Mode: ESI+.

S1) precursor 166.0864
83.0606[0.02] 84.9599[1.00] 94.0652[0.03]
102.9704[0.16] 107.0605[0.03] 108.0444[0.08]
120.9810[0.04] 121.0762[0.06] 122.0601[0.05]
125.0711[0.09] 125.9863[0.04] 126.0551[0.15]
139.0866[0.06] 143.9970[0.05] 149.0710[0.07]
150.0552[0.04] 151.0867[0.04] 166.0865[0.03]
The ion is C9H12NO2+. A better scan would help confirm this. Some main peaks are unassigned, so the spectrum may be mixed. It comes off at 50 s.

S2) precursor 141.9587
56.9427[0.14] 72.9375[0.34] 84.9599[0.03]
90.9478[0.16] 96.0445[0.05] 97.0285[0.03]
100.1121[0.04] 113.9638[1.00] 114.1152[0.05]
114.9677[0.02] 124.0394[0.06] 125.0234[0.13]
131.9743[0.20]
Likely inorganic or metal-containing ion. It comes off at 52 s.

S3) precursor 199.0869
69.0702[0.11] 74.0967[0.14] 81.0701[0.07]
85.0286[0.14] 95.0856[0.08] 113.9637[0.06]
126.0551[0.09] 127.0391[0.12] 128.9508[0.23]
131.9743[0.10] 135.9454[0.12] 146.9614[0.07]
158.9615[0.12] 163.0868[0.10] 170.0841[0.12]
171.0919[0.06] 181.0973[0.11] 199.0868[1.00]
Losses from the precursor: CO to 171.0919. Small ions: 171.0919 C11H11N2+, 95.0856 C7H11+, 81.0701 C6H9+, 69.0702 C5H9+. It comes off at 53 s.

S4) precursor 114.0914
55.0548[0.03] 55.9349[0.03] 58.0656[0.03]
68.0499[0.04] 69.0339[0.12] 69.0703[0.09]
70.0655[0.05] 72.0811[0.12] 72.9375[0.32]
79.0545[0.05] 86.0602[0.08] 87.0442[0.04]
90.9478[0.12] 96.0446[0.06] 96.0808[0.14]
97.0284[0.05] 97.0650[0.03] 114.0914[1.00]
Losses from the precursor: H2O to 96.0808, C2H2O to 72.0811, CH3NO to 69.0703, C2H7N to 69.0339. Likely formula C6H11NO ([M+H]+, ion C6H12NO+). It comes off at 55 s.
Structure candidates for C6H11NO [M+H]+, most likely first: Caprolactam, OC1=NCCCCC1 (13%) | 3-iminohexan-2-one, CCCC(=N)C(C)=O (5%) | other (82%)

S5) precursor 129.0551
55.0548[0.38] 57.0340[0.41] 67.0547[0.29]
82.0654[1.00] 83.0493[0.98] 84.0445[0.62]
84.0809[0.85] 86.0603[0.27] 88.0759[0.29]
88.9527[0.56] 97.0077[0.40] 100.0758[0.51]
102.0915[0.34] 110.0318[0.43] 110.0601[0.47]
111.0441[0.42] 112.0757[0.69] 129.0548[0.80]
Losses from the precursor: H2O to 111.0441, CH2O2 to 83.0493, C2H2O3 to 55.0548. Small ions: 111.0441 C6H7O2+, 84.0445 C4H6NO+, 83.0493 C5H7O+, 67.0547 C5H7+, 57.0340 C3H5O+. Possible markers: 84.0445 (glutamate or glutamine fragment). It comes off at 60 s.

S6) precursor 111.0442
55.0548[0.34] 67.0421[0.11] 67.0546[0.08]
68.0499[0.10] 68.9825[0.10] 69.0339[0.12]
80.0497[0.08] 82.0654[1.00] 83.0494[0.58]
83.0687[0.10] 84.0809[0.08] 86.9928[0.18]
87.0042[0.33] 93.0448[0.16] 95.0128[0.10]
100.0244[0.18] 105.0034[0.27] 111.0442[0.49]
Losses from the precursor: CO to 83.0494, C2H2O to 69.0339. Likely formula C6H6O2 ([M+H]+, ion C6H7O2+). It comes off at 60 s.

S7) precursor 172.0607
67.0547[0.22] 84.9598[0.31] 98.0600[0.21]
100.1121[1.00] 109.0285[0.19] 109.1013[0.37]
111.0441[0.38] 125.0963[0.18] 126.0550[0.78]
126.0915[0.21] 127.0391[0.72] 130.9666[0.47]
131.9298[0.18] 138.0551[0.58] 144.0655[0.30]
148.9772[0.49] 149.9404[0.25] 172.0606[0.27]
Losses from the precursor: CO to 144.0655, CH3NO to 127.0391, CH2O2 to 126.0550, C2H2O3 to 98.0600. The ion is C7H10NO4+. A better scan would help confirm this. It comes off at 62 s.

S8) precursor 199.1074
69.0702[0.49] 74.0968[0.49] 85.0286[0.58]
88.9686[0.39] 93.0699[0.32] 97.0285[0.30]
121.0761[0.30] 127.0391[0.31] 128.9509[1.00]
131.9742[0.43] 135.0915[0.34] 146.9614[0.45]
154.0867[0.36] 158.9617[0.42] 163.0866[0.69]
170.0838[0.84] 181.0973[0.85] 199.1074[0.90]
Losses from the precursor: H2O to 181.0973, 2 H2O to 163.0866, CH3NO to 154.0867, CH2O2 + H2O to 135.0915. Small ions: 154.0867 C8H12NO2+, 135.0915 C8H11N2+, 127.0391 C6H7O3+, 97.0285 C5H5O2+, 93.0699 C7H9+, 85.0286 C4H5O2+, 74.0968 C4H12N+, 69.0702 C5H9+. It comes off at 62 s.

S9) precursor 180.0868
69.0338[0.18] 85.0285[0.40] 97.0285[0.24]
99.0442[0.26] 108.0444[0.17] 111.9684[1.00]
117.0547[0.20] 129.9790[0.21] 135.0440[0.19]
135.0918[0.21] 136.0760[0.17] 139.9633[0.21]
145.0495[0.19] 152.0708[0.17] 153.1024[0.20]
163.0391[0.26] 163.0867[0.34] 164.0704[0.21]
Losses from the precursor: H2O + NH3 to 145.0495. Tentative composition C6H14NO5+. Some main peaks are unassigned, so the spectrum may be mixed. It comes off at 65 s.

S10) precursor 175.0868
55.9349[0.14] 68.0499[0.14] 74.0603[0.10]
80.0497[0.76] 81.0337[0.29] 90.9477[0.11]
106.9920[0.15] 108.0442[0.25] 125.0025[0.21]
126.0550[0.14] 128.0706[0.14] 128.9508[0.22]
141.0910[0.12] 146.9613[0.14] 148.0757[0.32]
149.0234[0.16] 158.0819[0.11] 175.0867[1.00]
Losses from the precursor: HCN to 148.0757. Tentative composition C10H11N2O+. It comes off at 66 s.

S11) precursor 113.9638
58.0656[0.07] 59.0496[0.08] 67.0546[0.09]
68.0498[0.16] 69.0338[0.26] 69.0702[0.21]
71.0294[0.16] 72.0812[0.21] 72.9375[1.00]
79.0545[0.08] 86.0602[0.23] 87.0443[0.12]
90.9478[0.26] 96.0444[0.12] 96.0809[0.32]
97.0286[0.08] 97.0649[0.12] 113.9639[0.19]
Probably not a sample metabolite as such: iron adduct ion, FeC2H4NO+. A better scan would help confirm this. It comes off at 66 s.

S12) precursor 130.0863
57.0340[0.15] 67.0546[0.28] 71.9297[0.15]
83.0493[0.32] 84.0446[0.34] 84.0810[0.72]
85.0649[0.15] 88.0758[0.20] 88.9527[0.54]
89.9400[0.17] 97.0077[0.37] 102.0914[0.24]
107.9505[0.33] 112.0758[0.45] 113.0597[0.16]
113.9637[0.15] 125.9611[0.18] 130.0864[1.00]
Losses from the precursor: H2O to 112.0758, CO to 102.0914, CH2O2 to 84.0810, C2H6O to 84.0446. Likely formula C6H11NO2 ([M+H]+, ion C6H12NO2+). It comes off at 67 s.

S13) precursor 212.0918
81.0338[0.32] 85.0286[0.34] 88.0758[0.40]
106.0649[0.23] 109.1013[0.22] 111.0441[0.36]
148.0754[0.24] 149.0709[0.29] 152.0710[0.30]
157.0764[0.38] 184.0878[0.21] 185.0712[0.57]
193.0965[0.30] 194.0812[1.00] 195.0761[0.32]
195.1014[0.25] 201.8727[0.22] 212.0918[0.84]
Losses from the precursor: H2O to 194.0812, C2H4O2 to 152.0710, CH2O2 + H2O to 148.0754. Likely formula C10H13NO4 ([M+H]+, ion C10H14NO4+). It comes off at 69 s.

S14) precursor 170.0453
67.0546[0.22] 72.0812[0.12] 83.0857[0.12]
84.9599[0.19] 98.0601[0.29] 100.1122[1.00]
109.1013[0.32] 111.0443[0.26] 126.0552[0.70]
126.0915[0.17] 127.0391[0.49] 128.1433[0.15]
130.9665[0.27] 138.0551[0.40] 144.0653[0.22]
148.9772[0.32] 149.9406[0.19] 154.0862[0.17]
Losses from the precursor: HNCO to 127.0391, CO2 to 126.0552. Small ions: 138.0551 C7H8NO2+, 127.0391 C6H7O3+, 126.0552 C6H8NO2+, 111.0443 C6H7O2+, 98.0601 C5H8NO+, 67.0546 C5H7+. It comes off at 72 s.

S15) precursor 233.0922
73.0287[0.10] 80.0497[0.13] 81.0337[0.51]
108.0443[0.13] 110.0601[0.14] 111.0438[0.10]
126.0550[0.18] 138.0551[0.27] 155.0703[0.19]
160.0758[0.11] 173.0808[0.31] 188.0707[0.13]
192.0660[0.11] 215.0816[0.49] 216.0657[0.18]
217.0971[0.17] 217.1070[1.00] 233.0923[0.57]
Losses from the precursor: NH3 to 216.0657, H2O to 215.0816, CH3NO to 188.0707. The ion is C12H13N2O3+. It comes off at 74 s.

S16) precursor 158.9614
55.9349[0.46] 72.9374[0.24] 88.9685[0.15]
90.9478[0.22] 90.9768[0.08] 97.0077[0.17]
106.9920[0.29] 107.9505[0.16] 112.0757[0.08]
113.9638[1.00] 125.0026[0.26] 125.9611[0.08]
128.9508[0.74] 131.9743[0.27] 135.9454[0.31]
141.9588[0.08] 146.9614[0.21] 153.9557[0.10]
Likely inorganic or metal-containing ion. It comes off at 78 s.

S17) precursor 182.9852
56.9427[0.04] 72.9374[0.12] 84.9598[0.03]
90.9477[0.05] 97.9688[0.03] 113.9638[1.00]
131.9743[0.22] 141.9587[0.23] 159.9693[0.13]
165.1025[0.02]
Likely inorganic or metal-containing ion. It comes off at 79 s.

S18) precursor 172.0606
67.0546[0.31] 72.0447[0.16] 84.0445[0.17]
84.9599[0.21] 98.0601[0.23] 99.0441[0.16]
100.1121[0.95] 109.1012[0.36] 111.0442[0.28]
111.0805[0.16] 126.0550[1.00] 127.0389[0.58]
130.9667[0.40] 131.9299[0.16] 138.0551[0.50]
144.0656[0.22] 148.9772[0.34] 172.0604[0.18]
Losses from the precursor: CO to 144.0656, CH3NO to 127.0389, CH2O2 to 126.0550, C2H2O3 to 98.0601. The ion is C7H10NO4+. A better scan would help confirm this. It comes off at 83 s.

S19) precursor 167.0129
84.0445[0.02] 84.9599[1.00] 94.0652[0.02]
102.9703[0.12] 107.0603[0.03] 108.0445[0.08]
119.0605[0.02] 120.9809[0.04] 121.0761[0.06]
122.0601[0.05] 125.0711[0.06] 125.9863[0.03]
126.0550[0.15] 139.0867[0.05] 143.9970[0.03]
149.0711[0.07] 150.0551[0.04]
Probably not a sample metabolite as such: calcium adduct ion, CaC5H7N2O2+. It comes off at 83 s.

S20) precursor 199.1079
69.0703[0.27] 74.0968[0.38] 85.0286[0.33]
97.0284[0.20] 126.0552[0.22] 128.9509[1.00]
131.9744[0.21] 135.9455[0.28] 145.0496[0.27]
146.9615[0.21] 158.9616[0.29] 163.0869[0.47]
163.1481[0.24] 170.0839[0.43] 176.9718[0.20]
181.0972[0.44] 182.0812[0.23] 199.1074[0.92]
Losses from the precursor: NH3 to 182.0812, H2O to 181.0972, 2 H2O to 163.0869. Small ions: 126.0552 C6H8NO2+, 97.0284 C5H5O2+, 85.0286 C4H5O2+, 74.0968 C4H12N+, 69.0703 C5H9+. It comes off at 85 s.

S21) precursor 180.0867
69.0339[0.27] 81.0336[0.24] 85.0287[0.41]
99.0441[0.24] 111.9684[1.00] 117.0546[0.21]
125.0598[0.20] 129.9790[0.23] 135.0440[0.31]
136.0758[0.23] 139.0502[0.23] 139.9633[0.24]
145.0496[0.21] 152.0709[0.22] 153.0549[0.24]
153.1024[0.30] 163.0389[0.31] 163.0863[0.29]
Losses from the precursor: H2O + NH3 to 145.0496. Tentative composition C6H14NO5+. Some main peaks are unassigned, so the spectrum may be mixed. It comes off at 86 s.

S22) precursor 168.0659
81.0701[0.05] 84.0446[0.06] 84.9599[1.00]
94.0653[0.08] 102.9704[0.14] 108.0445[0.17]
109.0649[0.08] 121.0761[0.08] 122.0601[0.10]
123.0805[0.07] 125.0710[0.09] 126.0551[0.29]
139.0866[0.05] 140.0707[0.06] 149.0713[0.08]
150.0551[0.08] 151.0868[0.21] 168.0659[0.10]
Losses from the precursor: C2H2O to 126.0551, CH2O2 to 122.0601, C2H4O2 to 108.0445. Tentative composition C8H10NO3+. Some main peaks are unassigned, so the spectrum may be mixed. It comes off at 86 s.

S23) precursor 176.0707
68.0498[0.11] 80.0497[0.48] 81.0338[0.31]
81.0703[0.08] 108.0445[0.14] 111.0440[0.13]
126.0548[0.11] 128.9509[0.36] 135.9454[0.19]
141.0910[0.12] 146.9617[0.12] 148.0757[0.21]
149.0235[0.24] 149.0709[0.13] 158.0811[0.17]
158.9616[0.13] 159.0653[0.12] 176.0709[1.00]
Losses from the precursor: CO to 148.0757. Tentative composition C10H10NO2+. This spectrum alone may not be enough to confirm it. It comes off at 87 s.

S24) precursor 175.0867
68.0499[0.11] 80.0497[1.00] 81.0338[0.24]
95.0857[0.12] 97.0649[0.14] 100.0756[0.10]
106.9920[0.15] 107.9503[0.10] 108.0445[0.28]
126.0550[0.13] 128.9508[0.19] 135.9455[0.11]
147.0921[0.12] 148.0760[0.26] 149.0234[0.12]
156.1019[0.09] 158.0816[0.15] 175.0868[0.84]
Losses from the precursor: HCN to 148.0760, CO to 147.0921. Tentative composition C10H11N2O+. It comes off at 88 s.

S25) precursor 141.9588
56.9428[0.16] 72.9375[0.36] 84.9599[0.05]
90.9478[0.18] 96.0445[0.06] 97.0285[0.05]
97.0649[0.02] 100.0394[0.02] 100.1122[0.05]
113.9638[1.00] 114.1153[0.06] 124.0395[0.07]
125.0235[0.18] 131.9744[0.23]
Likely inorganic or metal-containing ion. It comes off at 89 s.

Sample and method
Acquired on: Q Exactive
Run type: blank
Method: solvent blank
Repository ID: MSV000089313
